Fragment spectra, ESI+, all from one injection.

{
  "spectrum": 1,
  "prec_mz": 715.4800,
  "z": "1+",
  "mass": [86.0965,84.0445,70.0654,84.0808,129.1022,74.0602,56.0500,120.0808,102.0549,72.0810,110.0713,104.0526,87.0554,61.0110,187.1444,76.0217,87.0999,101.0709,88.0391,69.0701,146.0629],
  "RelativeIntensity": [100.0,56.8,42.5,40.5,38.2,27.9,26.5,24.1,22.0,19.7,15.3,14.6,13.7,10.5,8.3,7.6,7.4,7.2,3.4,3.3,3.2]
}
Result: Unassigned. Elutes at 146 s.

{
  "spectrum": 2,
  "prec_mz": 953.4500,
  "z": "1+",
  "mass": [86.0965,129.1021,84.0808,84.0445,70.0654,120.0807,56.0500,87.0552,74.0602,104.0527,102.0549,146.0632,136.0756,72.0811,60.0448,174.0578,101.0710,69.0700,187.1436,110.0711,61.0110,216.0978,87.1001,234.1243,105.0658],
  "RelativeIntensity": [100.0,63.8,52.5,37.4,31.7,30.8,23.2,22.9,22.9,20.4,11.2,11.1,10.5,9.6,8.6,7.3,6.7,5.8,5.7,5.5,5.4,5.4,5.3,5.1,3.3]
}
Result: Unassigned. Elutes at 147 s.

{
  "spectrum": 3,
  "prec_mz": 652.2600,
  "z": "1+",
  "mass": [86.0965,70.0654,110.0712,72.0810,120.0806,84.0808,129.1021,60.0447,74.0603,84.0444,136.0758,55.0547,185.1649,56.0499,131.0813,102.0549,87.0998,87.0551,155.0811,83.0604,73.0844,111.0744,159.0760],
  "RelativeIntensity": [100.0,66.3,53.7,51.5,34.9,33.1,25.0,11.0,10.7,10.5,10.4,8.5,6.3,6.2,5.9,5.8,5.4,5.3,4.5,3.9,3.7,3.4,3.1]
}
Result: No annotation. Elutes at 148 s.

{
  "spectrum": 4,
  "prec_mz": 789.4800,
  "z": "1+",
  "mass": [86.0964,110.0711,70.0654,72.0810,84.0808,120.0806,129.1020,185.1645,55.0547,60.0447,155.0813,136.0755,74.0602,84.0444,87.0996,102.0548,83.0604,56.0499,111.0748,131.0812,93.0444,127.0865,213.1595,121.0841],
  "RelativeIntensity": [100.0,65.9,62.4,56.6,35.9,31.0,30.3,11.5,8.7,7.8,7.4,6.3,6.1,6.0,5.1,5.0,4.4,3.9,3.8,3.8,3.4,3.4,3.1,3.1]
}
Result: Unknown. Elutes at 149 s.

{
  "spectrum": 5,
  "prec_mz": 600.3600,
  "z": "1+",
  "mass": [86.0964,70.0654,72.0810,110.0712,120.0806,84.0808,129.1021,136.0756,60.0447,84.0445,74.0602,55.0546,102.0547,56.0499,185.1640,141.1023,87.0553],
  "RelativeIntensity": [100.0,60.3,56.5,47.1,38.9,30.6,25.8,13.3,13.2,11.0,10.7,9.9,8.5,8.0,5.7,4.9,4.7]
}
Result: Unassigned. Elutes at 150 s.

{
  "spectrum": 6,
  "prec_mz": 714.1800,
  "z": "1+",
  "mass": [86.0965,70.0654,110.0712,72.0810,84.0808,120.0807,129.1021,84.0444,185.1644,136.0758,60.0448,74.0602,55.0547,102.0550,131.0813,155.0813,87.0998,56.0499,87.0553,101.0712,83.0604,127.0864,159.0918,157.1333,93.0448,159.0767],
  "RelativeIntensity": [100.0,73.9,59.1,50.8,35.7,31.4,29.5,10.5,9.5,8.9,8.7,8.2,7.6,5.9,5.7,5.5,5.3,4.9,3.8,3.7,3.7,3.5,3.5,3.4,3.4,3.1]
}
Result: No annotation. Elutes at 150 s.

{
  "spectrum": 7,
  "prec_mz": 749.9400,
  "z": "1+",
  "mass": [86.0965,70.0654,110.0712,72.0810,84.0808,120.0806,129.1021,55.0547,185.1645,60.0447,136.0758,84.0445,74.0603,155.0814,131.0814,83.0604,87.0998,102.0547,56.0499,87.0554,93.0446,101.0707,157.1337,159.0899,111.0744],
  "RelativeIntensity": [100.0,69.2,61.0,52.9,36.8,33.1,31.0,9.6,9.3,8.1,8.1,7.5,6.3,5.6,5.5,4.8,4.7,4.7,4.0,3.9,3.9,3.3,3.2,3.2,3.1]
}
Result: Not annotated. Elutes at 151 s.

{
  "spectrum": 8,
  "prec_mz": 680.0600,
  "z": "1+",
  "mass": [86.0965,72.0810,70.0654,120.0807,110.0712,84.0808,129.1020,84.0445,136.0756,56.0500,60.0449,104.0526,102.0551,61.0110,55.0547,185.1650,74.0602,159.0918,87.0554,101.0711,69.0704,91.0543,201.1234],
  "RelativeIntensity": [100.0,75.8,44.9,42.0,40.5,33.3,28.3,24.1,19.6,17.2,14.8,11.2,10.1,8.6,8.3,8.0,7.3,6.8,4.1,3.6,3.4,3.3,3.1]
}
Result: Not annotated. Elutes at 154 s.

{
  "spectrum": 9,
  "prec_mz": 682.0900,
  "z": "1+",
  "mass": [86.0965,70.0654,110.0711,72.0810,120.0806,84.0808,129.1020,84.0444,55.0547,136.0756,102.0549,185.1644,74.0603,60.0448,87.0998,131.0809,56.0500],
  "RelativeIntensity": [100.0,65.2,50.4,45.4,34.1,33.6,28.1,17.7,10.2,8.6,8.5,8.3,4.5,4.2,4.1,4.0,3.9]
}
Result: Unknown. Elutes at 158 s.

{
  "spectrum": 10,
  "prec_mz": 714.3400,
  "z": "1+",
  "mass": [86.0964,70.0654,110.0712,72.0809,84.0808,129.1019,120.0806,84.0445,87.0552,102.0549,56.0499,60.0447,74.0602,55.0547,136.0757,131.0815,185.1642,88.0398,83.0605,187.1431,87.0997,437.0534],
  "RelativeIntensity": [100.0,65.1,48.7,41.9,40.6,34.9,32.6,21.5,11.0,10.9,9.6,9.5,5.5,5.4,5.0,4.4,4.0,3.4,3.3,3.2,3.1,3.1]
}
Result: No confident match or formula. Elutes at 160 s.

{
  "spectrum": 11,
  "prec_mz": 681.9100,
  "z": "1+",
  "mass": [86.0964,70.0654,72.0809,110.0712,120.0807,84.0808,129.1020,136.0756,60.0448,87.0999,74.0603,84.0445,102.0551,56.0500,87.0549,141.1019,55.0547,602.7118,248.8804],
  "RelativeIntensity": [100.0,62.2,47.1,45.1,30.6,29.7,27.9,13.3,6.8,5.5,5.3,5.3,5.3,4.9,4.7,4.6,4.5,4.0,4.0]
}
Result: Unassigned. Elutes at 163 s.

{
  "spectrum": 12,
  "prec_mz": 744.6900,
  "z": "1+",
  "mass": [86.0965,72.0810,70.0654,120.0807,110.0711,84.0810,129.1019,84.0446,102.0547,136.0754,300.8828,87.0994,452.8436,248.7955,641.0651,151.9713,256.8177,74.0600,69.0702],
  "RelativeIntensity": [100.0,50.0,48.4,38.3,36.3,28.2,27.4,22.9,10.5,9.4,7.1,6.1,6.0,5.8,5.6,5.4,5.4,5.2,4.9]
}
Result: Unknown. Elutes at 165 s.

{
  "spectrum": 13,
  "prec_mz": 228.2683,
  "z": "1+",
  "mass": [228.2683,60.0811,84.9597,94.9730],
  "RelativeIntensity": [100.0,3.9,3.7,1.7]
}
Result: The ion is C15H34N+. Elutes at 187 s.

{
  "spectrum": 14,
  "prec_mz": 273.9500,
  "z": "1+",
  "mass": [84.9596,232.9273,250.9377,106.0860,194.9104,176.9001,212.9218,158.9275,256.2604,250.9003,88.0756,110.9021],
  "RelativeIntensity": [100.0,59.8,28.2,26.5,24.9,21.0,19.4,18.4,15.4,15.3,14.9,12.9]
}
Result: Reads as inorganic or metal-containing ion. Elutes at 456 s.

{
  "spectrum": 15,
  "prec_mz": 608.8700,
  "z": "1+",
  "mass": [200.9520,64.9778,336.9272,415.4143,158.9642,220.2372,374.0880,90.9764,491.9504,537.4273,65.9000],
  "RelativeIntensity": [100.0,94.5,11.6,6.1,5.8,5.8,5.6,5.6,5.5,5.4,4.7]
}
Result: Reads as inorganic or metal-containing ion. Elutes at 843 s.

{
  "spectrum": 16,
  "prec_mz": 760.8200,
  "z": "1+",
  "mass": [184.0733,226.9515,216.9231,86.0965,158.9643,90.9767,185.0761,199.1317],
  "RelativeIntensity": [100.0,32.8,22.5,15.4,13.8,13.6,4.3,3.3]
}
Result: Likely salt cluster ion: C10H10O20ClNa12+. Elutes at 843 s.

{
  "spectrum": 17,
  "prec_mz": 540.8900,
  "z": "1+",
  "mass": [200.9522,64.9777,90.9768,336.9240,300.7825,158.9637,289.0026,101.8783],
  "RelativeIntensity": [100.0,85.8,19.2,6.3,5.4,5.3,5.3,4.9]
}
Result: Reads as inorganic or metal-containing ion. Elutes at 843 s.

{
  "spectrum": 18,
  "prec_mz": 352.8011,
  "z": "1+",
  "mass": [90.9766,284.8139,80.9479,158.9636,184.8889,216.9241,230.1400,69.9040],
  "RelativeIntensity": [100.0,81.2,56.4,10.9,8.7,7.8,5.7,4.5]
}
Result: Reads as inorganic or metal-containing ion. Elutes at 847 s.

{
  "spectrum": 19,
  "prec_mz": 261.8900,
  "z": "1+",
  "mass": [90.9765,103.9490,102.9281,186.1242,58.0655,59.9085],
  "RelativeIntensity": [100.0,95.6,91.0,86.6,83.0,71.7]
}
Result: Reads as inorganic or metal-containing ion. Elutes at 871 s.

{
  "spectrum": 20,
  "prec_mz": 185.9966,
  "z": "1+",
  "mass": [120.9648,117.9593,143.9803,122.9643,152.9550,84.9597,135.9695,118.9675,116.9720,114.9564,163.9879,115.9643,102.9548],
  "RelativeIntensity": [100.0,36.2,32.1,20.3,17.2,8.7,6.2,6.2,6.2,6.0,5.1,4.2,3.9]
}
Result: Reads as inorganic or metal-containing ion. Elutes at 890 s.

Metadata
MS platform: Q Exactive
Study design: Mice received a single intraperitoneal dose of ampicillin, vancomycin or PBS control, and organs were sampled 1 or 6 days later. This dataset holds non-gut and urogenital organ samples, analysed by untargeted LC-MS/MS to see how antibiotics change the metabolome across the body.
Run type: blank
Title: ABX 3D Mouse Plates 22-28
Keywords: 3DMouse
